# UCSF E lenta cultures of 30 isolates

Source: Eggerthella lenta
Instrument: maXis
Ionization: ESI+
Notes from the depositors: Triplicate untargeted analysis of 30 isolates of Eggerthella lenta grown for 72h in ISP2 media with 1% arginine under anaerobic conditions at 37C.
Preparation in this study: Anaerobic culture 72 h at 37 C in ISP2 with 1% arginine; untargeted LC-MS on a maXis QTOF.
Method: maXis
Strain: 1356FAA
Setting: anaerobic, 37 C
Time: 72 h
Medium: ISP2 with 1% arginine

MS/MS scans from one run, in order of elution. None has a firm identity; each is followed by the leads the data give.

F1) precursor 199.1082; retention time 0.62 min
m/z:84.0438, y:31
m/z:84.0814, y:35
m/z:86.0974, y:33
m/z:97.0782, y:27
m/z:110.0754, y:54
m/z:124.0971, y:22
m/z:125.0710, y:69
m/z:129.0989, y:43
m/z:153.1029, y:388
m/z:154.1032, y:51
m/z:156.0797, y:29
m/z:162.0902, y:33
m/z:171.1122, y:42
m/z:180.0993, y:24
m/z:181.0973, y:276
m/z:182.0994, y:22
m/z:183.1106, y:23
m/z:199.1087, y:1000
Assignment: C9H15N2O3+; most likely C9H14N2O3 as [M+H]+. No structure assigned. A better scan would help confirm this. Estimated probability 0.76.
Annotated peaks: 84.0438 C4H6NO+; 84.0814 C5H10N+; 86.0974 C5H12N+; 125.0710 C6H9N2O+; 153.1029 C8H13N2O+; 171.1122 C8H15N2O2+; 181.0973 C9H13N2O2+; 199.1087 C9H15N2O3+ (precursor)

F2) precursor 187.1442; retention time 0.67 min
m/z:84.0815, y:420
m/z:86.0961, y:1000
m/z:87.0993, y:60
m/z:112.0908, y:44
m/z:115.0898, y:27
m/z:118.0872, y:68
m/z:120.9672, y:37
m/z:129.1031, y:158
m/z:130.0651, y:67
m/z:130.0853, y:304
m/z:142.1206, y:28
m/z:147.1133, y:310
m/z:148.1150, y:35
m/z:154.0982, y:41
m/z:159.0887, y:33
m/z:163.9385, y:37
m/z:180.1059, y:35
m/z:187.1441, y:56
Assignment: C9H19N2O2+; most likely C9H18N2O2 as [M+H]+. No structure assigned. Estimated probability 0.78.
Annotated peaks: 84.0815 C5H10N+; 86.0961 C5H12N+; 118.0872 C5H12NO2+; 129.1031 C6H13N2O+; 147.1133 C6H15N2O2+; 187.1441 C9H19N2O2+ (precursor)

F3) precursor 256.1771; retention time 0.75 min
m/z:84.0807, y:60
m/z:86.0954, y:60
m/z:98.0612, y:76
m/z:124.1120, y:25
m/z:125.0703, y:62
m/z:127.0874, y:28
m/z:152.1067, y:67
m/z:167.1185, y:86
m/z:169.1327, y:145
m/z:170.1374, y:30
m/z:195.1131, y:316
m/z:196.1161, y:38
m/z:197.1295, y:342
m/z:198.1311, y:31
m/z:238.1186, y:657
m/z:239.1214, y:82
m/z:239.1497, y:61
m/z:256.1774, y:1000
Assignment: C11H22N5O2+; most likely C11H21N5O2 as [M+H]+. No structure assigned. Estimated probability 0.74.
Annotated peaks: 84.0807 C5H10N+; 98.0612 C5H8NO+; 125.0703 C6H9N2O+; 127.0874 C6H11N2O+; 152.1067 C9H14NO+; 167.1185 C9H15N2O+; 195.1131 C10H15N2O2+; 197.1295 C10H17N2O2+; 239.1497 C11H19N4O2+; 256.1774 C11H22N5O2+ (precursor)
Possible structures for C11H21N5O2 [M+H]+ (probability): CC(C)C1NC(=O)C(CCCNC(=N)N)NC1=O (in silico) 0.17; other 0.83

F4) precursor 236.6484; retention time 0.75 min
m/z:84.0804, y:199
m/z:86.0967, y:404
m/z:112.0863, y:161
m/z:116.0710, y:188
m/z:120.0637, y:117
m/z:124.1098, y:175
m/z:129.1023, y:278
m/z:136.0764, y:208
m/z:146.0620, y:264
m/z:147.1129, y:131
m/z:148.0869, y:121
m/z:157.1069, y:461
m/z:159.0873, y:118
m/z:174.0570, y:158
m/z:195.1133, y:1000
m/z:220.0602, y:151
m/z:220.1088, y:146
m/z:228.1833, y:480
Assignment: Not annotated.

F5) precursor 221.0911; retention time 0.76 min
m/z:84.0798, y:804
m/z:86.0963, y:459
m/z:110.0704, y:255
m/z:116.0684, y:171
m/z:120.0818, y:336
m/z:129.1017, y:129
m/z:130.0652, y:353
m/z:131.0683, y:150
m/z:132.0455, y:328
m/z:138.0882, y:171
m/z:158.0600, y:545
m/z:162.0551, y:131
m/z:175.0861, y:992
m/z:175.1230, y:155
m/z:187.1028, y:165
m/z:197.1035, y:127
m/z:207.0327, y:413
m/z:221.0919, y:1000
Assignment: C11H13N2O3+; most likely C11H12N2O3 as [M+H]+. No structure assigned.

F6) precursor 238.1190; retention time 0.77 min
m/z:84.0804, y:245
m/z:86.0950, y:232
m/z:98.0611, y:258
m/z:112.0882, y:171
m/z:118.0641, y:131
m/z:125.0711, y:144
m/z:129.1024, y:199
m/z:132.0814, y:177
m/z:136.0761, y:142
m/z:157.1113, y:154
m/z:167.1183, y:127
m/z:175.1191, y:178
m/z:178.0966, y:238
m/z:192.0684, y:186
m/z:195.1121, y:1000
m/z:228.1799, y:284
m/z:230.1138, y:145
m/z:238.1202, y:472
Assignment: Best ion formula, uncertain: C11H16N3O3+. A better scan would help confirm this. Estimated probability 0.79.
Annotated peaks: 84.0804 C5H10N+; 98.0611 C5H8NO+; 125.0711 C6H9N2O+; 129.1024 C6H13N2O+; 132.0814 C9H10N+; 136.0761 C8H10NO+; 167.1183 C9H15N2O+; 195.1121 C10H15N2O2+; 238.1202 C11H16N3O3+ (precursor)

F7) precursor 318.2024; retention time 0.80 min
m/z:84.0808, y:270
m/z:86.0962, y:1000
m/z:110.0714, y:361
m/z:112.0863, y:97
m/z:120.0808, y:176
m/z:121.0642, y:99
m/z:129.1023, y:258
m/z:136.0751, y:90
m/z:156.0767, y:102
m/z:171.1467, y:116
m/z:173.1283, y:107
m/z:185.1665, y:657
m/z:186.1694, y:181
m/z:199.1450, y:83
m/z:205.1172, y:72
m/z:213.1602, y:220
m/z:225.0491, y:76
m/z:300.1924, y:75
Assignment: Best ion formula, uncertain: C14H28N3O5+. Estimated probability 0.58.
Annotated peaks: 84.0808 C5H10N+; 86.0962 C5H12N+; 110.0714 C5H8N3+; 112.0863 C5H10N3+; 120.0808 C8H10N+; 121.0642 C8H9O+; 129.1023 C6H13N2O+; 136.0751 C8H10NO+; 156.0767 C6H10N3O2+; 173.1283 C8H17N2O2+; 199.1450 C10H19N2O2+; 213.1602 C11H21N2O2+; 300.1924 C14H26N3O4+
Possible structures for C14H27N3O5 [M+H]+ (probability): Leu-Val-Ser, CC(C)CC(N)C(=O)NC(C(=O)NC(CO)C(=O)O)C(C)C 0.14; Val-Ile-Ser, CCC(C)C(NC(=O)C(N)C(C)C)C(=O)NC(CO)C(=O)O 0.08; Val-Leu-Ser, CC(C)CC(NC(=O)C(N)C(C)C)C(=O)NC(CO)C(=O)O 0.07; Ile-Val-Ser, CCC(C)C(N)C(=O)NC(C(=O)NC(CO)C(=O)O)C(C)C 0.06; Ile-Ser-Val, CCC(C)C(N)C(=O)NC(CO)C(=O)NC(C(=O)O)C(C)C 0.04; other 0.61

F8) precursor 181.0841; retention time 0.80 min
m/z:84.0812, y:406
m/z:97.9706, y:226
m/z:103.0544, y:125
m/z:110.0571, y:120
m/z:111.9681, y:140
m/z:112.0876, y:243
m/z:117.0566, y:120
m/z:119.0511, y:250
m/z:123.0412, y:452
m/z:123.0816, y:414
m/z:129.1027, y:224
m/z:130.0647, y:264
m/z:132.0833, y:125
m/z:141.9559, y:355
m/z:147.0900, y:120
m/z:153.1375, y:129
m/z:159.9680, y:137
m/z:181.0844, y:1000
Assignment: By mass alone: 130.0647 C9H8N+, 103.0544 C8H7+. Commonly read as 130.0647 (indole methylene), though other structures fit.

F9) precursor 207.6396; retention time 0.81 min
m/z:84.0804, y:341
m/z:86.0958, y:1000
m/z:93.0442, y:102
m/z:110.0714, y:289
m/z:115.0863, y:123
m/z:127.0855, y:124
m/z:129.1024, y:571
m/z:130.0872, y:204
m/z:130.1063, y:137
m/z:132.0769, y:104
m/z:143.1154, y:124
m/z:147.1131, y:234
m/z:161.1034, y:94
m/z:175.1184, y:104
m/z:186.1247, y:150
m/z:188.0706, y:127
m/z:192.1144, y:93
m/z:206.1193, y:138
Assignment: Unassigned.

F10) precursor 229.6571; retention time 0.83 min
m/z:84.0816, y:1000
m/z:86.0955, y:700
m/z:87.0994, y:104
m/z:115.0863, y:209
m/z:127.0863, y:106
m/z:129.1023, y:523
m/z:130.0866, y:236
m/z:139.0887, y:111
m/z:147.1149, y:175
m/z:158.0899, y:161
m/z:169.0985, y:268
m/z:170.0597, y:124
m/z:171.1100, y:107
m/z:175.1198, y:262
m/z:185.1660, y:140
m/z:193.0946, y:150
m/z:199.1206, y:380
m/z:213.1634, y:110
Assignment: Not annotated.

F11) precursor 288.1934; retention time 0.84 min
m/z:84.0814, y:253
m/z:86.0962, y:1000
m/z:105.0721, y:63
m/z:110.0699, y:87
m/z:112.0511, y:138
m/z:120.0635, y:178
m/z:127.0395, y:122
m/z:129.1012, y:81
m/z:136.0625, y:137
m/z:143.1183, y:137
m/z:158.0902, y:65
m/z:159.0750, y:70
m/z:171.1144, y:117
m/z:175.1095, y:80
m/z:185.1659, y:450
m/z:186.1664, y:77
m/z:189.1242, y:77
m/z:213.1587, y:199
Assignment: Best ion formula, uncertain: C13H26N3O4+. Estimated probability 0.73.
Annotated peaks: 84.0814 C5H10N+; 86.0962 C5H12N+; 112.0511 C4H6N3O+; 127.0395 C6H7O3+; 136.0625 C7H8N2O+•; 143.1183 C7H15N2O+; 185.1659 C10H21N2O+; 189.1242 C8H17N2O3+

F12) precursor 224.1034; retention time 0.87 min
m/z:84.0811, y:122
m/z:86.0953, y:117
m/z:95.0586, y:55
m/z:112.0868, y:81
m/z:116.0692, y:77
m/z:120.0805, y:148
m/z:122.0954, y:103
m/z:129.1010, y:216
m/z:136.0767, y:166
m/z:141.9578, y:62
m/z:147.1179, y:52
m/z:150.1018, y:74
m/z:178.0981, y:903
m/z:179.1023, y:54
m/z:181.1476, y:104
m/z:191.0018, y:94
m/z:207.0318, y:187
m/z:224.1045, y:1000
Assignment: C10H14N3O3+; most likely C10H13N3O3 as [M+H]+. No structure assigned. Estimated probability 0.72.
Annotated peaks: 84.0811 C5H10N+; 112.0868 C5H10N3+; 120.0805 C8H10N+; 136.0767 C8H10NO+; 178.0981 C9H12N3O+; 224.1045 C10H14N3O3+ (precursor)
Possible structures for C10H13N3O3 [M+H]+ (probability): 2-(but-2-enoylamino)-3-(1H-imidazol-5-yl)propanoic acid, CC=CC(=O)NC(Cc1cnc[nH]1)C(=O)O (in silico) 0.15; C=C(C)C(=O)NC(Cc1cnc[nH]1)C(=O)O 0.04; other 0.81

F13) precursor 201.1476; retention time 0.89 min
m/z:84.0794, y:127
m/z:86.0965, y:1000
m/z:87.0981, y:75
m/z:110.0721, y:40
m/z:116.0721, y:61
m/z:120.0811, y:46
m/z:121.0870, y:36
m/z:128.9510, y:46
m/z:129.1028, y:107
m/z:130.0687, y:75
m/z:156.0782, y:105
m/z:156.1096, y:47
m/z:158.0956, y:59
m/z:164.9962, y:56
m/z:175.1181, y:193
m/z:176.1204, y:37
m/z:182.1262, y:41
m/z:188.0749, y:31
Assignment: By mass alone: 129.1028 C6H13N2O+.

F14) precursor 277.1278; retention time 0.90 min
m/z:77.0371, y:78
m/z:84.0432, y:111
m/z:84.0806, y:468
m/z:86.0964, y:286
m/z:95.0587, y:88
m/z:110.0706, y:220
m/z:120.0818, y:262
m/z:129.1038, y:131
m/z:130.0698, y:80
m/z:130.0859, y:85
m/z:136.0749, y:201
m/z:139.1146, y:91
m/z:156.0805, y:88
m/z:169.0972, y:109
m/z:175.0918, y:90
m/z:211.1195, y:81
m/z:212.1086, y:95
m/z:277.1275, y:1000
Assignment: C11H18N4NaO3+; most likely C11H18N4O3 as [M+Na]+. No structure assigned. Another ion of the same compound would help confirm this. Estimated probability 0.71.
Annotated peaks: 84.0806 C5H10N+; 86.0964 C5H12N+; 95.0587 C3H8N2Na+; 120.0818 C8H10N+; 130.0859 C6H12NO2+; 136.0749 C6H8N4+•; 169.0972 C8H13N2O2+; 211.1195 C9H15N4O2+; 277.1275 C11H18N4NaO3+ (precursor)

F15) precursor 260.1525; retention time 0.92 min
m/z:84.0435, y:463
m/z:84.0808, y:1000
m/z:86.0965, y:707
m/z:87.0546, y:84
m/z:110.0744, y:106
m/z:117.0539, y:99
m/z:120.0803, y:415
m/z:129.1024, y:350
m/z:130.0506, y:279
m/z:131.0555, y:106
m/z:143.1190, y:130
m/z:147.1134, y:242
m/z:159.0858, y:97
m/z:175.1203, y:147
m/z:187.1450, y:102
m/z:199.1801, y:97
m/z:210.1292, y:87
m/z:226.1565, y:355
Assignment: By mass alone: 143.1190 C7H15N2O+, 87.0546 C3H7N2O+, 86.0965 C5H12N+, 84.0808 C5H10N+. Commonly read as 86.0965 (leucine or isoleucine immonium), 84.0808 (lysine or pipecolate immonium), though other structures fit.

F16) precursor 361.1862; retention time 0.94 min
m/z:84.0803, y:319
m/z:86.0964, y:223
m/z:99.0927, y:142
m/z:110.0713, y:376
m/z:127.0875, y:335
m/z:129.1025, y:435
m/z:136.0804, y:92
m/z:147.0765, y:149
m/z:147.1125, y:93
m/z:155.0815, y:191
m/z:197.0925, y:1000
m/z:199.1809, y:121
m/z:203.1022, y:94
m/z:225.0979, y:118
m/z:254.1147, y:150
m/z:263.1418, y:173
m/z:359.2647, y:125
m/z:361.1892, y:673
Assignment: By mass alone: 147.1125 C6H15N2O2+, 147.0765 C5H11N2O3+, 127.0875 C6H11N2O+, 99.0927 C5H11N2+, 86.0964 C5H12N+, 84.0803 C5H10N+. Commonly read as 86.0964 (leucine or isoleucine immonium), 84.0803 (lysine or pipecolate immonium), though other structures fit.

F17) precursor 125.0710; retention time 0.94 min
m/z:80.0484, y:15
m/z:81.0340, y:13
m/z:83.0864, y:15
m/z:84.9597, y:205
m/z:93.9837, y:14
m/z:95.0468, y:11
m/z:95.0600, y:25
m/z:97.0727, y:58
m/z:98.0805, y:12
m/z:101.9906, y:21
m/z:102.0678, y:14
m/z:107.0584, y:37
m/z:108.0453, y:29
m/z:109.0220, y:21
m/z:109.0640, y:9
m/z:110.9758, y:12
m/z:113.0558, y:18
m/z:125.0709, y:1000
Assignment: The ion is C6H9N2O+. A better scan would help confirm this.

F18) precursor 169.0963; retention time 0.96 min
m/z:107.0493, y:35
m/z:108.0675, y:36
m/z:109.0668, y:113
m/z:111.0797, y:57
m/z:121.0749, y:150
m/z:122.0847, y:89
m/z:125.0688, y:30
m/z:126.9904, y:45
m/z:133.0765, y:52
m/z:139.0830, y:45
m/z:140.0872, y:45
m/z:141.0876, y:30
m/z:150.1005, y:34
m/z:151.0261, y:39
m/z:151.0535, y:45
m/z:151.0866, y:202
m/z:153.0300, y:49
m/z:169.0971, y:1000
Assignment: Best ion formula, uncertain: C8H13N2O2+. A better scan would help confirm this.

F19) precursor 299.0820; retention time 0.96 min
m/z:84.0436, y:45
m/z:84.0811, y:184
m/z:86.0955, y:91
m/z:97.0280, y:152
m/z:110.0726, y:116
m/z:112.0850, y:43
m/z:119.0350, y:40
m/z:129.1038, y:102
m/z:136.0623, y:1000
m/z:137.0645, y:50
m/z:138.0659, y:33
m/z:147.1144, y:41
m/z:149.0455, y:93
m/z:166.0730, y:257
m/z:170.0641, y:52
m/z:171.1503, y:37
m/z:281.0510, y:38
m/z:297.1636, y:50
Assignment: Best ion formula, uncertain: C11H15N4O4S+. This spectrum alone may not be enough to confirm it.

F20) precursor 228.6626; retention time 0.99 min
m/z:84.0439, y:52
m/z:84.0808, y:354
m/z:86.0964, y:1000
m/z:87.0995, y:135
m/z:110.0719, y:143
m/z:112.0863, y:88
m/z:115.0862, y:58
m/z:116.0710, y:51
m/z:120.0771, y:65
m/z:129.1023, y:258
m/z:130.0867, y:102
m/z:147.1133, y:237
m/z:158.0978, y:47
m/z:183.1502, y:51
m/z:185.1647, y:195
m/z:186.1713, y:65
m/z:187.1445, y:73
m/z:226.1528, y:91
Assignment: Not annotated.

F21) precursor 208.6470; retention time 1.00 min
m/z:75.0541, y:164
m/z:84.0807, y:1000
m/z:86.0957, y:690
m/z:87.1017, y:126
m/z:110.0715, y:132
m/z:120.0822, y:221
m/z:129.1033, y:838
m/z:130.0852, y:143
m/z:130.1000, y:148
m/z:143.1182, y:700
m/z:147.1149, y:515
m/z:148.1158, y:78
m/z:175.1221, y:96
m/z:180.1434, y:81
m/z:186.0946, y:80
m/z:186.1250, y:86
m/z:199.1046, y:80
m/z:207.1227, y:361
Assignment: No confident match or formula.

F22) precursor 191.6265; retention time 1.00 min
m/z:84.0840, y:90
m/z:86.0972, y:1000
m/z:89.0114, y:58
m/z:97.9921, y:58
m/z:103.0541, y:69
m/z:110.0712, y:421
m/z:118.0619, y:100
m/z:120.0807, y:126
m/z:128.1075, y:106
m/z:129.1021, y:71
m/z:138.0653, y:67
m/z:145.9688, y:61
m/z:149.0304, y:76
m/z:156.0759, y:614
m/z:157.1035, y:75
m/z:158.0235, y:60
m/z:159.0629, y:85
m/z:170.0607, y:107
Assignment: No confident match or formula.

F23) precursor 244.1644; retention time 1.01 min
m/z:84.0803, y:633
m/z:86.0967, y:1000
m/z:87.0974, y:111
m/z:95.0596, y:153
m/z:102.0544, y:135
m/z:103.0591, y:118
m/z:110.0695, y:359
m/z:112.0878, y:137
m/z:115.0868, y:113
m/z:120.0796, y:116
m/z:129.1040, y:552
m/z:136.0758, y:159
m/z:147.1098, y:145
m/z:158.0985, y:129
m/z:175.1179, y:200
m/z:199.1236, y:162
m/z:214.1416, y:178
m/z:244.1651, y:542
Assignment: Best ion formula, uncertain: C11H22N3O3+. A better scan would help confirm this.

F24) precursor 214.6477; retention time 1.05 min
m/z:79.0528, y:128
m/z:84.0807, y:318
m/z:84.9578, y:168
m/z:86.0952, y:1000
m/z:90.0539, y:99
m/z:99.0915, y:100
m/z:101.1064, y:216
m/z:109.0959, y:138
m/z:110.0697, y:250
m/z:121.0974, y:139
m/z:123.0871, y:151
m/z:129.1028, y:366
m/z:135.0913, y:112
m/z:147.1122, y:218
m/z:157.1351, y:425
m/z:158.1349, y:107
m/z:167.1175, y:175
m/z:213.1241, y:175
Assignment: Unassigned.

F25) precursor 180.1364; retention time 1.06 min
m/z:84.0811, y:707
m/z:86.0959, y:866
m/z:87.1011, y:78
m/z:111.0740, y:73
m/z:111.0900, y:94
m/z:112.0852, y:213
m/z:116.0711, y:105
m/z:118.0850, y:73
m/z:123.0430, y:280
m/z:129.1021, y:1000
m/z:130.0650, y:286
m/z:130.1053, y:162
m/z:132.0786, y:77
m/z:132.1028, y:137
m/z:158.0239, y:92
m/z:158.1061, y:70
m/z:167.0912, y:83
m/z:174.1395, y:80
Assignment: By mass alone: 132.1028 C6H14NO2+, 86.0959 C5H12N+, 84.0811 C5H10N+. Commonly read as 86.0959 (leucine or isoleucine immonium), 84.0811 (lysine or pipecolate immonium), though other structures fit.
